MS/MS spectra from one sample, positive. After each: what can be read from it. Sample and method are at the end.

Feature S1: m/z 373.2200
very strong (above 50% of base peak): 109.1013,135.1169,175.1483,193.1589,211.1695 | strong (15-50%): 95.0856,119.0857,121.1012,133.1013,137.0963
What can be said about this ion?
C19H33O7+; most likely C19H32O7 as [M+H]+. No structure assigned. Likely class: Fatty Acyls. Estimated probability 0.96. Observed at 2.8 min.
Fragment ions: 95.0856: C7H11+; 109.1013: C8H13+; 119.0857: C9H11+; 135.1169: C10H15+; 137.0963: C9H13O+; 175.1483: C13H19+; 193.1589: C13H21O+; 211.1695: C13H23O2+
Candidates for C19H32O7 [M+H]+, with the chance of each: CC1=CC(=O)CC(C)(C)C1CCC(C)OC1OC(CO)C(O)C(O)C1O, p=12%; not listed, p=88%

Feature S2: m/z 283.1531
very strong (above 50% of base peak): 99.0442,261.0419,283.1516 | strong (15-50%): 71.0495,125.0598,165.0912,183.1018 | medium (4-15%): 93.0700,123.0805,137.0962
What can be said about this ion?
Neutral losses: C6H10O4 to 137.0962. Small ions: 137.0962 C9H13O+, 125.0598 C7H9O2+, 99.0442 C5H7O2+, 93.0700 C7H9+, 71.0495 C4H7O+. Observed at 2.8 min.

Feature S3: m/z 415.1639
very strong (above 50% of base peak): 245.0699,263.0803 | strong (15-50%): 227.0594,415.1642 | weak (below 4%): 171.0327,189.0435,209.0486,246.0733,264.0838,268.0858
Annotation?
Candidate ion formulas, none certain: C16H33O8P2+ 0.15; C17H27N4O6S+ 0.12. Observed at 2.8 min.

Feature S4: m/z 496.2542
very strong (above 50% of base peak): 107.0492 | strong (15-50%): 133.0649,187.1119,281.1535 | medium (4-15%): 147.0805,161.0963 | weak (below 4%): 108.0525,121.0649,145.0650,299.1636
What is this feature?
[M+NH4]+ of C25H34O9; a weak lead is OCC1OC(OC(CCc2ccc(O)cc2)CC(O)CCc2ccc(O)cc2)C(O)C(O)C1O or something close to it. Estimated probability 0.52. Observed at 2.8 min.
Fragment ions: 107.0492: C7H7O+; 133.0649: C9H9O+; 147.0805: C10H11O+; 161.0963: C11H13O+; 187.1119: C13H15O+
Candidates for C25H34O9 [M+NH4]+, with the chance of each: OCC1OC(OC(CCc2ccc(O)cc2)CC(O)CCc2ccc(O)cc2)C(O)C(O)C1O, p=52%; OCC1OC(OC(CCc2ccc(O)cc2)C(O)CCCc2ccc(O)cc2)C(O)C(O)C1O, p=6%; not listed, p=42%

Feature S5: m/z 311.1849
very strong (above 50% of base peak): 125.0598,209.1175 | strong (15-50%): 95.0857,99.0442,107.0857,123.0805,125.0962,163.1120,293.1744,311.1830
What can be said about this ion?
Best ion formula, uncertain: C17H27O5+. This scan alone may not settle the call. Estimated probability 0.76. Observed at 2.8 min.
Fragment ions: 95.0857: C7H11+; 99.0442: C5H7O2+; 107.0857: C8H11+; 125.0598: C7H9O2+; 163.1120: C11H15O+; 209.1175: C12H17O3+; 293.1744: C17H25O4+; 311.1830: C17H27O5+ (precursor)

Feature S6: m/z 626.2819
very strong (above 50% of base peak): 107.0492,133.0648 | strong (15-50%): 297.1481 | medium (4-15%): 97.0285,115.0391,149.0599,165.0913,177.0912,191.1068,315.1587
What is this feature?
[M+NH4]+ of C30H40O13; a weak lead is O=C(CCc1ccc(O)cc1)CC(CCc1ccc(O)cc1)OC1OCC(O)C(OC2OC(CO)C(O)C(O)C2O)C1O or something close to it. Likely class: Diarylheptanoids. Estimated probability 0.53. Observed at 2.8 min.
Fragment ions: 97.0285: C5H5O2+; 107.0492: C7H7O+; 115.0391: C5H7O3+; 133.0648: C9H9O+; 149.0599: C9H9O2+; 165.0913: C10H13O2+; 177.0912: C11H13O2+; 191.1068: C12H15O2+; 297.1481: C19H21O3+; 315.1587: C19H23O4+
Candidates for C30H40O13 [M+NH4]+, with the chance of each: O=C(CCc1ccc(O)cc1)CC(CCc1ccc(O)cc1)OC1OC(CO)C(O)C(O)C1OC1OCC(O)(CO)C1O, p=5%; O=C(CCc1ccc(O)cc1)CC(CCc1ccc(O)cc1)OC1OC(COC2OC(CO)C(O)C2O)C(O)C(O)C1O, p=4%; O=C(CCc1ccc(O)cc1)CC(CCc1ccc(O)cc1)OC1OC(COC2OCC(O)(CO)C2O)C(O)C(O)C1O, p=4%; O=C(CCc1ccc(O)cc1)CC(CCc1ccc(O)cc1)OC1OCC(O)C(OC2OC(CO)C(O)C(O)C2O)C1O, p=3%; not listed, p=84%

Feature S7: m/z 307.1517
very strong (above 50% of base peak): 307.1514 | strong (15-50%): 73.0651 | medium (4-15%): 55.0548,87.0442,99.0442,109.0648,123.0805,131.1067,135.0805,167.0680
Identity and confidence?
Best ion formula, uncertain: C15H24NaO5+. This scan alone may not settle the call. Estimated probability 0.75. Observed at 2.8 min.
Fragment ions: 55.0548: C4H7+; 73.0651: C4H9O+; 87.0442: C4H7O2+; 99.0442: C5H7O2+; 109.0648: C7H9O+; 131.1067: C7H15O2+; 135.0805: C9H11O+; 167.0680: C7H12NaO3+; 307.1514: C15H24NaO5+ (precursor)

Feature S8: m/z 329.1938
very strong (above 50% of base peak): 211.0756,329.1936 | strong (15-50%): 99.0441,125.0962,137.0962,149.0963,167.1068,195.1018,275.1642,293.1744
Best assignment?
Small ions: 149.0963 C10H13O+, 137.0962 C9H13O+, 99.0441 C5H7O2+. Observed at 2.9 min.

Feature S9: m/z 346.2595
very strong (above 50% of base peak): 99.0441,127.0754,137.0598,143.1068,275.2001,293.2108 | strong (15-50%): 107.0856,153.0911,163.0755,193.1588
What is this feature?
C18H36NO5+; most likely C18H32O5 as [M+NH4]+. No structure assigned. Estimated probability 0.88. Observed at 2.9 min.
Fragment ions: 99.0441: C5H7O2+; 107.0856: C8H11+; 127.0754: C7H11O2+; 137.0598: C8H9O2+; 143.1068: C8H15O2+; 153.0911: C9H13O2+; 163.0755: C10H11O2+; 275.2001: C18H27O2+; 293.2108: C18H29O3+

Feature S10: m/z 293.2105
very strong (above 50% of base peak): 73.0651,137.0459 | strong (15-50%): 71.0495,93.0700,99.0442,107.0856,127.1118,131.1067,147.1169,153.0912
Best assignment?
C18H29O3+; most likely C18H28O3 as [M+H]+. No structure assigned. Estimated probability 0.80. Observed at 2.9 min.
Fragment ions: 71.0495: C4H7O+; 73.0651: C4H9O+; 93.0700: C7H9+; 99.0442: C5H7O2+; 107.0856: C8H11+; 127.1118: C8H15O+; 131.1067: C7H15O2+; 147.1169: C11H15+; 153.0912: C9H13O2+

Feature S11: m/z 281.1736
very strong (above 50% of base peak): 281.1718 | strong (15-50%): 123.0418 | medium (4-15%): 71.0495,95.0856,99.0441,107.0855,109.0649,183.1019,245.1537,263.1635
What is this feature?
Neutral losses: H2O to 263.1635, 2 H2O to 245.1537. Small ions: 109.0649 C7H9O+, 107.0855 C8H11+, 99.0441 C5H7O2+, 95.0856 C7H11+, 71.0495 C4H7O+. Observed at 2.9 min.

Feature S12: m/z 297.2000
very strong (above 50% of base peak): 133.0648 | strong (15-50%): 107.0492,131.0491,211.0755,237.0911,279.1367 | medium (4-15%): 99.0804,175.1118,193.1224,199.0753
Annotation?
Small ions: 107.0492 C7H7O+, 99.0804 C6H11O+. Observed at 2.9 min.

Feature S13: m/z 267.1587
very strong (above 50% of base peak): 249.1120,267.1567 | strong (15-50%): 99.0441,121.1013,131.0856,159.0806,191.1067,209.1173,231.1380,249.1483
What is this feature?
Neutral losses: H2O to 249.1483, 2 H2O to 231.1380. Small ions: 131.0856 C10H11+, 99.0441 C5H7O2+. Observed at 2.9 min.

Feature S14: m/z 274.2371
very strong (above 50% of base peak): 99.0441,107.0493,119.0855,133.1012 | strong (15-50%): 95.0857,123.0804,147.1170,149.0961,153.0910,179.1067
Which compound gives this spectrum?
Best ion formula, uncertain: C15H32NO3+. Another ion of the same compound would help confirm this. Estimated probability 0.80. Observed at 2.9 min.
Fragment ions: 95.0857: C7H11+; 99.0441: C5H7O2+; 107.0493: C7H7O+; 119.0855: C9H11+; 147.1170: C11H15+; 149.0961: C10H13O+

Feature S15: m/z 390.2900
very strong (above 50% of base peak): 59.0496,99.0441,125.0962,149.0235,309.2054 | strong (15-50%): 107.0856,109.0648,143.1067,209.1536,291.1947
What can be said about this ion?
Small ions: 143.1067 C8H15O2+, 109.0648 C7H9O+, 107.0856 C8H11+, 99.0441 C5H7O2+, 59.0496 C3H7O+. Observed at 3.0 min.

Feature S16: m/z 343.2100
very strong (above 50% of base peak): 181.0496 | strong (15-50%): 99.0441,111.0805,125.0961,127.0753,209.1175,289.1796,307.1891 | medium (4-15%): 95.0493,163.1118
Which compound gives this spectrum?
C18H31O6+; most likely C18H30O6 as [M+H]+. No structure assigned. This scan alone may not settle the call. Estimated probability 0.73. Observed at 3.0 min.
Fragment ions: 95.0493: C6H7O+; 99.0441: C5H7O2+; 111.0805: C7H11O+; 127.0753: C7H11O2+; 163.1118: C11H15O+; 181.0496: C9H9O4+; 209.1175: C12H17O3+; 289.1796: C18H25O3+

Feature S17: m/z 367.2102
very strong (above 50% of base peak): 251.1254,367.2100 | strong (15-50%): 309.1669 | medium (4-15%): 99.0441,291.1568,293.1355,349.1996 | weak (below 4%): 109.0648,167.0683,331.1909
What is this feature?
Reads as magnesium adduct ion (MgC16H36O5Cl+). Estimated probability 0.67. Observed at 3.0 min.

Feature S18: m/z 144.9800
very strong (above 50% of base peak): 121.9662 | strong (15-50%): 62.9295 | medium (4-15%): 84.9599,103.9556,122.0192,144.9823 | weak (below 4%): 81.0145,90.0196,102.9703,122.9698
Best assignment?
Likely inorganic or metal-containing ion. Estimated probability 0.80. Observed at 3.0 min.

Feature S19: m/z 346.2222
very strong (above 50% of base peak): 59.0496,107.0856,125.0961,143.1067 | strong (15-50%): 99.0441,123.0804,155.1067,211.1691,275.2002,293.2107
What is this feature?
C17H32NO6+; most likely C17H28O6 as [M+NH4]+. No structure assigned. Estimated probability 0.85. Observed at 3.0 min.
Fragment ions: 59.0496: C3H7O+; 99.0441: C5H7O2+; 107.0856: C8H11+; 143.1067: C8H15O2+; 155.1067: C9H15O2+; 211.1691: C13H23O2+

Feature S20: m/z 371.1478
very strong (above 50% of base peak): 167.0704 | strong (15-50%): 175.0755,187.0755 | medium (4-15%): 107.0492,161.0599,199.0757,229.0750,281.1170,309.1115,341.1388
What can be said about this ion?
Best ion formula, uncertain: C21H23O6+. Estimated probability 0.88. Observed at 3.0 min.
Fragment ions: 107.0492: C7H7O+; 161.0599: C10H9O2+; 167.0704: C9H11O3+; 175.0755: C11H11O2+; 187.0755: C12H11O2+; 199.0757: C13H11O2+; 281.1170: C18H17O3+; 309.1115: C19H17O4+; 341.1388: C20H21O5+
Candidates for C21H24O7 [M+H-H2O]+, with the chance of each: Simulanol, COc1cc(C2Oc3c(OC)cc(C=CCO)cc3C2CO)cc(OC)c1O, p=20%; not listed, p=80%

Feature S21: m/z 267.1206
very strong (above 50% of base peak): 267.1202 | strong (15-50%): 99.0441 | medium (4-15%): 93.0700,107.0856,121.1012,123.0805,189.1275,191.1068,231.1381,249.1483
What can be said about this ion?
C12H20NaO5+; most likely C12H20O5 as [M+Na]+. No structure assigned. Estimated probability 0.86. Observed at 3.0 min.
Fragment ions: 93.0700: C7H9+; 99.0441: C5H7O2+; 107.0856: C8H11+; 191.1068: C12H15O2+; 267.1202: C12H20NaO5+ (precursor)

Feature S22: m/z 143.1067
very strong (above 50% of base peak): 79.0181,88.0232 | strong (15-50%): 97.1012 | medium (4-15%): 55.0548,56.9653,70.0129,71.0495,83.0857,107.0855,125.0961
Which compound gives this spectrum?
C8H15O2+; most likely C8H14O2 as [M+H]+. No structure assigned. Some main peaks are unassigned, so the spectrum may be mixed. Observed at 3.0 min.

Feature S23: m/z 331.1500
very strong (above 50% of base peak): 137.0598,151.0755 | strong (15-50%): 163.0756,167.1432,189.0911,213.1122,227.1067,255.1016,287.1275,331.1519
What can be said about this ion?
Small ions: 167.1432 C11H19O+. Candidate ion formulas, none certain: C14H23N2O7+ 0.16. Observed at 3.0 min.

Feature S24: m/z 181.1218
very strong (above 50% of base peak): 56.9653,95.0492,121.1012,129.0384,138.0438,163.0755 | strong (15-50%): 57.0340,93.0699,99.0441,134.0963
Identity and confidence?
Ion formula C11H17O2+; adduct and structure open. Estimated probability 0.99. Observed at 3.1 min.
Fragment ions: 57.0340: C3H5O+; 93.0699: C7H9+; 95.0492: C6H7O+; 99.0441: C5H7O2+

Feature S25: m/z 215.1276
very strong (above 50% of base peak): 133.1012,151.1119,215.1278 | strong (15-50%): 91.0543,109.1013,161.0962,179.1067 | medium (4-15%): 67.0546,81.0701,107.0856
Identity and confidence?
A weak lead: FA 11:2;O2, C11H18O4, [M+H]+. Estimated probability 0.60. Observed at 3.1 min.
Fragment ions: 67.0546: C5H7+; 81.0701: C6H9+; 91.0543: C7H7+; 107.0856: C8H11+; 109.1013: C8H13+; 151.1119: C10H15O+; 161.0962: C11H13O+; 179.1067: C11H15O2+; 215.1278: C11H19O4+ (precursor)

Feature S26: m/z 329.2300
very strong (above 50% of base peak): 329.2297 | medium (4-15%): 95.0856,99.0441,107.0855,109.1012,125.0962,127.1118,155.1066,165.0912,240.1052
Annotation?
Best ion formula, uncertain: C16H34NaO5+. Another ion of the same compound would help confirm this. Estimated probability 0.83. Observed at 3.1 min.
Fragment ions: 95.0856: C7H11+; 99.0441: C5H7O2+; 107.0855: C8H11+; 109.1012: C8H13+; 127.1118: C8H15O+; 155.1066: C9H15O2+; 329.2297: C16H34NaO5+ (precursor)

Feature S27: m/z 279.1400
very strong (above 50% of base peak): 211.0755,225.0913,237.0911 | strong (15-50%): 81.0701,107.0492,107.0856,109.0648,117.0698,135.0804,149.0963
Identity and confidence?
Small ions: 149.0963 C10H13O+, 135.0804 C9H11O+, 117.0698 C9H9+, 109.0648 C7H9O+, 107.0856 C8H11+, 107.0492 C7H7O+, 81.0701 C6H9+. Observed at 3.1 min.

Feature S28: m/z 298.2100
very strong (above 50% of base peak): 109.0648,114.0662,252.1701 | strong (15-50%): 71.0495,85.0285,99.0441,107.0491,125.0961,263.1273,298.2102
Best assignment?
Small ions: 85.0285 C4H5O2+, 71.0495 C4H7O+. Observed at 3.1 min.

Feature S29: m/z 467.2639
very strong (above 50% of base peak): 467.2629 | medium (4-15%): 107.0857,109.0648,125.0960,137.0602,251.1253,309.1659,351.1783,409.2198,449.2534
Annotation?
Best ion formula, uncertain: C23H40NaO8+. This scan alone may not settle the call. Estimated probability 0.73. Observed at 3.1 min.
Fragment ions: 107.0857: C8H11+; 109.0648: C7H9O+; 137.0602: C8H9O2+; 251.1253: C12H20NaO4+; 351.1783: C17H28NaO6+; 409.2198: C20H34NaO7+; 449.2534: C23H38NaO7+; 467.2629: C23H40NaO8+ (precursor)

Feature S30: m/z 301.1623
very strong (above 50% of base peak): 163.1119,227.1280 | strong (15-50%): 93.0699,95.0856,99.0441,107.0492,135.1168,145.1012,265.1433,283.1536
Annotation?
Small ions: 163.1119 C11H15O+, 145.1012 C11H13+, 135.1168 C10H15+, 107.0492 C7H7O+, 99.0441 C5H7O2+, 95.0856 C7H11+, 93.0699 C7H9+. Observed at 3.1 min.

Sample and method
Organism: Homo sapiens
Instrument: Q Exactive
Preparation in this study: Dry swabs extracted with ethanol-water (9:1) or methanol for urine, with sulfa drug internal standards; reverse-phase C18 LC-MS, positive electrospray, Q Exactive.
Sample metadata: material: vagina; extract: ethanol-water (9:1); method: C18 positive ESI, Q Exactive; clinical group: healthy
Project: Amerindians UrbanizationGradient
Keywords: feces, urine, skin, urban
Accession: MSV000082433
